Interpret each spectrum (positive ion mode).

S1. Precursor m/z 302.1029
121.065 (23) [C8H9O+]
124.076 (23) [C7H10NO+]
136.040 (68) [C7H6NO2+]
137.043 (5)
148.076 (10) [C9H10NO+]
149.060 (12) [C9H9O2+]
154.050 (24) [C7H8NO3+]
180.102 (100)
181.105 (5)
255.113 (5)
Assignment: Ion C16H16NO5+, likely [M+H]+ of C16H15NO5; structure open. Likely class: Benzene and substituted derivatives. Retention time: 3.2 min.

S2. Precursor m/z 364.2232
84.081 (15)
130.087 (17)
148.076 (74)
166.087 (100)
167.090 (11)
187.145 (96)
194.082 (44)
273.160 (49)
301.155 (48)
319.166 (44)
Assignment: Formula candidates: C19H30N3O4+ (91% of fragment height). If right, neutral C19H29N3O4, [M+H]+. Under C19H30N3O4+: peaks explained: 319.166 C17H23N2O4+, 301.155 C17H21N2O3+, 273.160 C16H21N2O2+, 194.082 C10H12NO3+, 187.145 C9H19N2O2+, 166.087 C9H12NO2+, 148.076 C9H10NO+, 130.087 C6H12NO2+, 84.081 C5H10N+. Precursor loses C2H7N to 319.166, C3H9NO2 to 273.160. Retention time: 3.2 min.

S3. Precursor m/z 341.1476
100.076 (8) [C5H10NO+]
126.092 (6) [C7H12NO+]
147.066 (5) [C6H11O4+]
202.084 (16) [C10H13NNaO2+]
217.071 (37) [C10H12NNaO3+•]
218.075 (8)
236.107 (6) [C16H14NO+]
313.152 (6) [C16H22N2NaO3+ (loss of CO)]
325.153 (6)
341.147 (100) [C17H22N2NaO4+ precursor]
Assignment: Best ion formula, uncertain: C17H22N2NaO4+. Retention time: 3.2 min.

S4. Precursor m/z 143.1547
72.081 (20) [C4H10N+ (loss of C4H9N)]
84.960 (36)
85.076 (9) [C4H9N2+ (loss of C4H10)]
100.112 (57) [C6H14N+ (loss of C2H5N)]
102.970 (8)
114.115 (100)
115.119 (8)
120.024 (16)
121.966 (9)
143.155 (15) [C8H19N2+ precursor]
Assignment: Ion C8H19N2+, likely [M+H]+ of C8H18N2; structure open. Retention time: 3.2 min.

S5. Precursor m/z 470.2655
83.086 (17) [C6H11+]
86.097 (26) [C5H12N+]
110.072 (14) [C5H8N3+]
126.092 (13) [C7H12NO+]
156.077 (11) [C6H10N3O2+]
166.087 (16) [C9H12NO2+]
180.102 (17) [C10H14NO2+]
345.181 (100) [C19H25N2O4+]
346.185 (12)
470.266 (51) [C26H36N3O5+ precursor]
Assignment: Best ion formula, uncertain: C26H36N3O5+. Possibly formed in the source. Retention time: 3.2 min.

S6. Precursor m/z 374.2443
69.034 (5) [C4H5O+]
93.070 (3)
107.086 (5) [C8H11+]
110.072 (60) [C5H8N3+]
111.075 (4)
119.086 (10) [C9H11+]
156.077 (100) [C6H10N3O2+]
157.080 (6)
163.112 (8) [C11H15O+]
374.244 (37) [C21H32N3O3+ precursor]
Assignment: Ion C21H32N3O3+, likely [M+H]+ of C21H31N3O3; structure open. Likely class: Carboxylic acids and derivatives. This scan alone may not settle the call. Retention time: 3.2 min.
Chance of each structure for C21H31N3O3 [M+H]+: CC(C)(C)c1cc(CNC(Cc2cnc[nH]2)C(=O)O)cc(C(C)(C)C)c1O (in silico): 0.16 | something else: 0.84

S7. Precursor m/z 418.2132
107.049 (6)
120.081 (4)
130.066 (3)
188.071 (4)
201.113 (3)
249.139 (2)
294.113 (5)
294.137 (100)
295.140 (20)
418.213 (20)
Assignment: Formula candidates: C25H28N3O3+ (78% of fragment height). If right, neutral C25H27N3O3, [M+H]+. Under C25H28N3O3+: assigned ions: 294.113 C18H16NO3+, 107.049 C7H7O+. Retention time: 3.3 min.

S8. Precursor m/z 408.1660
271.097 (8) [C16H15O4+]
281.081 (9) [C17H13O4+]
282.133 (3)
298.083 (2)
313.107 (60) [C18H17O5+ (loss of C2H9NO3)]
314.111 (15)
355.118 (100) [C20H19O6+ (loss of 2 H2O + NH3)]
356.121 (25)
373.129 (15) [C20H21O7+ (loss of H2O + NH3)]
374.132 (4)
Assignment: Tentatively COc1cc(CCC(=O)O)cc(-c2cc(CCC(=O)O)cc(OC)c2O)c1O (C20H22O8, [M+NH4]+). Likely class: Phenylpropanoic acids. Retention time: 3.3 min.
Chance of each structure for C20H22O8 [M+NH4]+: COc1cc(CCC(=O)O)cc(-c2cc(CCC(=O)O)cc(OC)c2O)c1O: 0.64 | something else: 0.36

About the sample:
Source: Homo sapiens
Instrument: Q Exactive
Preparation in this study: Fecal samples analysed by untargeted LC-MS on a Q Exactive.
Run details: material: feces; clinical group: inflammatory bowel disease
Dataset: IBD Stool Samples Metabolomics
